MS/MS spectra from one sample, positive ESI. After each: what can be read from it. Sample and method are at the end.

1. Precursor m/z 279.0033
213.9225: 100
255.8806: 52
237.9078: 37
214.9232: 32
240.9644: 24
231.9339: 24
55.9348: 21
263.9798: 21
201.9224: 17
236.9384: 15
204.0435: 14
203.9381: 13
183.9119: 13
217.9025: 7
Likely inorganic or metal-containing ion. (p = 0.80). Eluted at 4.3 min.

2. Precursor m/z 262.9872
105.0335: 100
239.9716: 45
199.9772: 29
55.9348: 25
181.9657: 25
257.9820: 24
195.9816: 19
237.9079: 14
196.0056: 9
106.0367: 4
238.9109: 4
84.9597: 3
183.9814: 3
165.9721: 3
Likely inorganic or metal-containing ion. (p = 0.80). Eluted at 4.6 min.

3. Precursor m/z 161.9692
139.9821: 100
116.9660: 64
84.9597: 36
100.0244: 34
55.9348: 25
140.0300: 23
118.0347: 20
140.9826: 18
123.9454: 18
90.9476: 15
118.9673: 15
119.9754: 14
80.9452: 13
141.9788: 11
Likely inorganic or metal-containing ion. (p = 0.80). Eluted at 5.1 min.

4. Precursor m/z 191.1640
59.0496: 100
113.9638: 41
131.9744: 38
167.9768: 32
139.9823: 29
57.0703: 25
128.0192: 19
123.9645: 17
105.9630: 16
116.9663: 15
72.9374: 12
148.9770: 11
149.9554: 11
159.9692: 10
Ion C10H23O3+, likely [M+H]+ of C10H22O3; structure open. Much of the strong signal is not assigned to this ion. Eluted at 5.5 min.

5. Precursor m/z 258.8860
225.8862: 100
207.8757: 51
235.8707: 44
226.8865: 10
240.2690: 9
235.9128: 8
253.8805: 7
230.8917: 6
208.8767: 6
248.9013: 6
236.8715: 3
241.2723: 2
Likely iron adduct ion: Fe2C4H5NO5+. (p = 0.76). Eluted at 5.6 min.

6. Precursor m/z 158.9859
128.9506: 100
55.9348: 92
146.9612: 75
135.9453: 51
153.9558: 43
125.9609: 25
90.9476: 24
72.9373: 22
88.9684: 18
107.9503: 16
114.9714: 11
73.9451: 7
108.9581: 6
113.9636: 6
Likely inorganic or metal-containing ion. (p = 0.80). Eluted at 5.7 min.

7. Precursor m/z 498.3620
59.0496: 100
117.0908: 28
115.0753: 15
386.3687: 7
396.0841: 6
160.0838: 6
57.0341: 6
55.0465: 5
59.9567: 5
Ion C24H52NO9+, likely [M+NH4]+ of C24H48O9; structure open. (p = 0.86). Eluted at 6.1 min.
Peaks: 57.0341 C3H5O+; 59.0496 C3H7O+; 115.0753 C6H11O2+; 117.0908 C6H13O2+

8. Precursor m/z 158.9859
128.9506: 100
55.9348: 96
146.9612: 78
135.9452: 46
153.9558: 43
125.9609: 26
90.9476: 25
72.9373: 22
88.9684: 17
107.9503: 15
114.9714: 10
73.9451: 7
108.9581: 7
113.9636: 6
Likely inorganic or metal-containing ion. (p = 0.80). Eluted at 6.3 min.

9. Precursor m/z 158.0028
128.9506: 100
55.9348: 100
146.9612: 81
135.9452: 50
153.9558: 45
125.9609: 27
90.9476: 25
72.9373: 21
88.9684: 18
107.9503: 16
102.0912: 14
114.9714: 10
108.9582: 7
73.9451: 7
Likely inorganic or metal-containing ion. (p = 0.80). Eluted at 6.3 min.

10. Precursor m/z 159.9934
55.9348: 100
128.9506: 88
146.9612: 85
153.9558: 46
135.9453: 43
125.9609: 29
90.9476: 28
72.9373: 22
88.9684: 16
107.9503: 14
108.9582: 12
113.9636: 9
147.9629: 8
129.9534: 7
Likely inorganic or metal-containing ion. (p = 0.80). Eluted at 6.4 min.

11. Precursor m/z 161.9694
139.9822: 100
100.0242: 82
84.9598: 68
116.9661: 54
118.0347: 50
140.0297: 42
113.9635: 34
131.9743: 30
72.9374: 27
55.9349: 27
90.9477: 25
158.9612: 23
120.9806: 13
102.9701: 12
Likely inorganic or metal-containing ion. (p = 0.80). Eluted at 6.4 min.

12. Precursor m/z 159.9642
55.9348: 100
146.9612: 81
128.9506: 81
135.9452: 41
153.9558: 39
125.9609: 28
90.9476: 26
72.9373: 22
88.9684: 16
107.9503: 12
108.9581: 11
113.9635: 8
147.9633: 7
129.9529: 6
Likely inorganic or metal-containing ion. (p = 0.80). Eluted at 6.4 min.

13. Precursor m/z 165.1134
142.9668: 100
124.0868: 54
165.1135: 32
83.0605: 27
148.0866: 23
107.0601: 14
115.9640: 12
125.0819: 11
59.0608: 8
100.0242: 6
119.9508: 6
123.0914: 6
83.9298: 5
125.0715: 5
Ion formula C8H13N4+; adduct and structure open. (p = 0.91). Eluted at 6.5 min.
Peaks: 59.0608 C2H7N2+ (loss of C6H6N2); 83.0605 C4H7N2+ (loss of C4H6N2); 107.0601 C6H7N2+ (loss of C2H6N2); 123.0914 C7H11N2+ (loss of CH2N2); 124.0868 C6H10N3+ (loss of C2H3N); 125.0819 C5H9N4+ (loss of C3H4); 148.0866 C8H10N3+ (loss of NH3); 165.1135 precursor

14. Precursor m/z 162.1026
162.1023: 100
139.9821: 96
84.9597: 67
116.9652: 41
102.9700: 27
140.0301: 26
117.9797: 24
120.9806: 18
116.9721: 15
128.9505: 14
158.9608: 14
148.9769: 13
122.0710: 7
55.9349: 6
Likely inorganic or metal-containing ion. (p = 0.80). Eluted at 6.6 min.

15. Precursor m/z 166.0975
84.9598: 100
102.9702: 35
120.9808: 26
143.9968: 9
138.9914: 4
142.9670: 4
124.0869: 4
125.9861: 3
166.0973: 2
Best ion formula, uncertain: C8H12N3O+. The call may need more than this one scan. Much of the strong signal is not assigned to this ion. Eluted at 6.8 min.

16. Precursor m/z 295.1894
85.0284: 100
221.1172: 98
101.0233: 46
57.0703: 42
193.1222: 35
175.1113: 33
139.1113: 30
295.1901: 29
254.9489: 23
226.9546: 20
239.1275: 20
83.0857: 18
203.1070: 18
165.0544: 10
Ion C17H27O4+, likely [M+H]+ of C17H26O4; structure open. (p = 0.86). Eluted at 6.9 min.
Peaks: 57.0703 C4H9+; 83.0857 C6H11+; 85.0284 C4H5O2+; 101.0233 C4H5O3+ (loss of C13H22O); 139.1113 C9H15O+ (loss of C8H12O3); 165.0544 C9H9O3+ (loss of C8H18O); 175.1113 C12H15O+ (loss of C5H12O3); 193.1222 C12H17O2+ (loss of C5H10O2); 221.1172 C13H17O3+ (loss of C4H10O); 239.1275 C13H19O4+ (loss of C4H8); 295.1901 precursor

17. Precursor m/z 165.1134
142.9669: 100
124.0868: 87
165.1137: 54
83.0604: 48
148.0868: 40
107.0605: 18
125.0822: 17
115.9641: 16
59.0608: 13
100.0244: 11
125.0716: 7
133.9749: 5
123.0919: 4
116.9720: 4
Ion formula C8H13N4+; adduct and structure open. (p = 0.91). Eluted at 7.1 min.
Peaks: 59.0608 C2H7N2+ (loss of C6H6N2); 83.0604 C4H7N2+ (loss of C4H6N2); 107.0605 C6H7N2+ (loss of C2H6N2); 124.0868 C6H10N3+ (loss of C2H3N); 125.0822 C5H9N4+ (loss of C3H4); 148.0868 C8H10N3+ (loss of NH3); 165.1137 precursor

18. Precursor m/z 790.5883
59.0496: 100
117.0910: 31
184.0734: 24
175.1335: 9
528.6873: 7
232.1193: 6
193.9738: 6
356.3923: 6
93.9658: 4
Likely CC(O)COC(C)COC(C)COC(C)COC(C)COC(C)COC(C)COC(C)COC(C)COC(C)COC(C)COC(C)COC(C)CO (C39H80O14, [M+NH4]+). A better scan would help confirm this. (p = 0.72). Eluted at 7.5 min.
Candidates for C39H80O14 [M+NH4]+, with the chance of each: CC(O)COC(C)COC(C)COC(C)COC(C)COC(C)COC(C)COC(C)COC(C)COC(C)COC(C)COC(C)COC(C)CO (0.72); not listed (0.28)
Peaks: 59.0496 C3H7O+; 117.0910 C6H13O2+; 175.1335 C9H19O3+; 232.1193 C10H18NO5+; 356.3923 C23H50NO+

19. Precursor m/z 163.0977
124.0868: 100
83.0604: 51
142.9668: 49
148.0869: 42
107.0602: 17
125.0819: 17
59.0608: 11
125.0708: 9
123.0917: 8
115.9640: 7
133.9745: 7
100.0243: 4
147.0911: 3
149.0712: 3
Best ion formula, uncertain: C8H11N4+. (p = 0.73). Eluted at 7.6 min.
Peaks: 59.0608 C2H7N2+ (loss of C6H4N2); 83.0604 C4H7N2+ (loss of C4H4N2); 107.0602 C6H7N2+ (loss of C2H4N2); 123.0917 C7H11N2+ (loss of CN2); 124.0868 C6H10N3+ (loss of C2HN); 125.0819 C5H9N4+ (loss of C3H2)

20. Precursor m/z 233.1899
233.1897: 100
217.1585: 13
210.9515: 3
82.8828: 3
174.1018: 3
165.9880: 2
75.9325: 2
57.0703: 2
Formula candidates: C16H25O+ (39% of fragment height). Eluted at 8.0 min.

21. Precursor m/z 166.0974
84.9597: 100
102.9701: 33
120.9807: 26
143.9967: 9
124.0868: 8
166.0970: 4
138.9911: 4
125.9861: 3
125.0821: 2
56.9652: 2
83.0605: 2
Best ion formula, uncertain: C8H12N3O+. The call may need more than this one scan. Much of the strong signal is not assigned to this ion. Eluted at 8.0 min.

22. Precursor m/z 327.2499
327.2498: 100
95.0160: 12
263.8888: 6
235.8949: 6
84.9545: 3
Ion formula C17H36NaO4+; adduct and structure open. This ion alone may not settle the call. Eluted at 8.0 min.

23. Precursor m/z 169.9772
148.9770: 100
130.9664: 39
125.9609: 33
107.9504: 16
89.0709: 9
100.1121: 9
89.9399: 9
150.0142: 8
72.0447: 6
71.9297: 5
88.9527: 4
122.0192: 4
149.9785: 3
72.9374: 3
Likely inorganic or metal-containing ion. (p = 0.80). Eluted at 8.4 min.

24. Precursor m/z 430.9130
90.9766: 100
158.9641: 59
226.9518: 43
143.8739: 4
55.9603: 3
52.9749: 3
Likely inorganic or metal-containing ion. (p = 0.80). Eluted at 9.2 min.

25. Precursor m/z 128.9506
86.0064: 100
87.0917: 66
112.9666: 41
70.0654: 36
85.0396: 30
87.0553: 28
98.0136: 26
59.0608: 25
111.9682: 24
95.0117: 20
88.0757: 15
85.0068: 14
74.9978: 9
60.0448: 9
No annotation. Eluted at 9.3 min.

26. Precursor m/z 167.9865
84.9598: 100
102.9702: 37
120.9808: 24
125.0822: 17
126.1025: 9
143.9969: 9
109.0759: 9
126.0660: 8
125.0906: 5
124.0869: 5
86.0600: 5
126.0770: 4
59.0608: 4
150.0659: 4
Likely inorganic or metal-containing ion. A better scan would help confirm this. (p = 0.78). Eluted at 9.4 min.

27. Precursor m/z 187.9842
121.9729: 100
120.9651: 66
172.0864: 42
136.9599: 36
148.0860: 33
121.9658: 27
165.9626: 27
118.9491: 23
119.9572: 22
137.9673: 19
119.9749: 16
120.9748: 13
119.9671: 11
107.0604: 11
Likely inorganic or metal-containing ion. (p = 0.80). Eluted at 9.4 min.

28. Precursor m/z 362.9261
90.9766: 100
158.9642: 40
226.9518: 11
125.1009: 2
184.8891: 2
Likely salt cluster ion: C5H5O10Na6+. (p = 0.94). Eluted at 9.4 min.

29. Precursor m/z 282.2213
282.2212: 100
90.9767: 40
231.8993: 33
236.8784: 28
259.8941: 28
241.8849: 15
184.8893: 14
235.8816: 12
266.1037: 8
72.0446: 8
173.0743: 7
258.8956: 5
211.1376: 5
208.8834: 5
Best ion formula, uncertain: C20H28N+. A better scan would help confirm this. Much of the strong signal is not assigned to this ion. Eluted at 9.4 min.

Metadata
Acquired on: Q Exactive
Run details: run type: blank; method: Luna 1.6 um C18 PS
Project: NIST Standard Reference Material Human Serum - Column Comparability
Tags: GNPS, NIST, Serum, Chromatography
MassIVE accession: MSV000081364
